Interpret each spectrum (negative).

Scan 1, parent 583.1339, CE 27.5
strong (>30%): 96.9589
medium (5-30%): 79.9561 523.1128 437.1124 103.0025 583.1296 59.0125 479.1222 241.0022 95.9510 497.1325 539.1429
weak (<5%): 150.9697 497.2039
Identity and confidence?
Composition C22H31O16S-; not identified further.

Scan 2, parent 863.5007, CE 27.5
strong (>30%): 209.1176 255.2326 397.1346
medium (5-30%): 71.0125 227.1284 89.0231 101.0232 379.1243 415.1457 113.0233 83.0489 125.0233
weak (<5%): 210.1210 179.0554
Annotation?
Ion formula probably C43H75O17-.
Assigned peaks: 415.1457 = C15H27O13- | 397.1346 = C15H25O12- | 379.1243 = C15H23O11- | 255.2326 = C16H31O2- | 227.1284 = C12H19O4- | 209.1176 = C12H17O3- | 179.0554 = C6H11O6-

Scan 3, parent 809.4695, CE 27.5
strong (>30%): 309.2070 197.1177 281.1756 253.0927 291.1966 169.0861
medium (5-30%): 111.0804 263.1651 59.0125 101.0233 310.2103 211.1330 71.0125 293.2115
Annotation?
Ion formula probably C43H69O14-.
Assigned peaks: 309.2070 = C18H29O4- | 291.1966 = C18H27O3- | 281.1756 = C16H25O4- | 263.1651 = C16H23O3- | 253.0927 = C9H17O8- | 197.1177 = C11H17O3-

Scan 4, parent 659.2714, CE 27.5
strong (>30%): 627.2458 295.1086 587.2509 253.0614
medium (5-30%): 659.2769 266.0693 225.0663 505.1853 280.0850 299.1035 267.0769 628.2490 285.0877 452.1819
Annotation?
Ion formula probably C35H39N4O9-. Class: Tetrapyrroles and derivatives.
Assigned peaks: 659.2769 = C35H39N4O9- precursor | 627.2458 = C34H35N4O8- (loss of CH4O) | 587.2509 = C32H35N4O7- (loss of C3H4O2) | 505.1853 = C27H27N3O7-• | 452.1819 = C24H26N3O6- | 299.1035 = C16H15N2O4- | 295.1086 = C17H15N2O3- | 285.0877 = C15H13N2O4- | 280.0850 = C16H12N2O3-• | 267.0769 = C15H11N2O3- | 266.0693 = C15H10N2O3-• | 253.0614 = C14H9N2O3- | 225.0663 = C13H9N2O2-

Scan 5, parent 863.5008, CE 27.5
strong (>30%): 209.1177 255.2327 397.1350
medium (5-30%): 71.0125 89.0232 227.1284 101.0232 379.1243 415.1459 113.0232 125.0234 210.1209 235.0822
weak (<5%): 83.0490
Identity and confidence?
Ion formula probably C43H75O17-.
Assigned peaks: 415.1459 = C15H27O13- | 397.1350 = C15H25O12- | 379.1243 = C15H23O11- | 255.2327 = C16H31O2- | 235.0822 = C9H15O7- | 227.1284 = C12H19O4- | 209.1177 = C12H17O3-

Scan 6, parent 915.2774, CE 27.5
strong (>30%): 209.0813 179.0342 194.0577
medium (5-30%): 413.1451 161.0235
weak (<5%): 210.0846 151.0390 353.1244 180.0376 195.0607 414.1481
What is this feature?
Ion formula probably C40H51O24-.
Possible structures for C20H26O12 [2M-H]- (probability): COc1cc(C=CCO)cc(OC)c1OC1OC(COC(=O)CC(=O)O)C(O)C(O)C1O (in silico), p=6% | C=CCc1cc(OC)c(OC2OC(COC(=O)CC(=O)O)C(O)C(O)C2O)c(OC)c1O (in silico), p=4% | not listed, p=90%
Assigned peaks: 413.1451 = C19H25O10- | 209.0813 = C11H13O4- | 194.0577 = C10H10O4-•

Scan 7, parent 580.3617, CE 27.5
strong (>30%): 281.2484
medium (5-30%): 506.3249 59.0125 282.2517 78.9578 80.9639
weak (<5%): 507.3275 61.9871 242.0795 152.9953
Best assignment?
A weak lead: LPC 18:1, C26H52NO7P, [M+CH3COO]-. This spectrum alone may not be enough to confirm it.
Assigned peaks: 506.3249 = C25H49NO7P- (loss of C3H6O2) | 281.2484 = C18H33O2-

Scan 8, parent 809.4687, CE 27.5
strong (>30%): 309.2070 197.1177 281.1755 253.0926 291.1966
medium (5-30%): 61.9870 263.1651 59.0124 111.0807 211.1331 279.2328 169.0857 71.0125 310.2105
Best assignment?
Ion formula probably C43H69O14-.
Assigned peaks: 309.2070 = C18H29O4- | 291.1966 = C18H27O3- | 281.1755 = C16H25O4- | 279.2328 = C18H31O2- | 263.1651 = C16H23O3- | 253.0926 = C9H17O8- | 197.1177 = C11H17O3-

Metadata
Study organism: Oenanthe javanica
Instrument: Q Exactive
Project: Reference metabolome of Oenanthe javanica, several tissues, redundant spectra removed
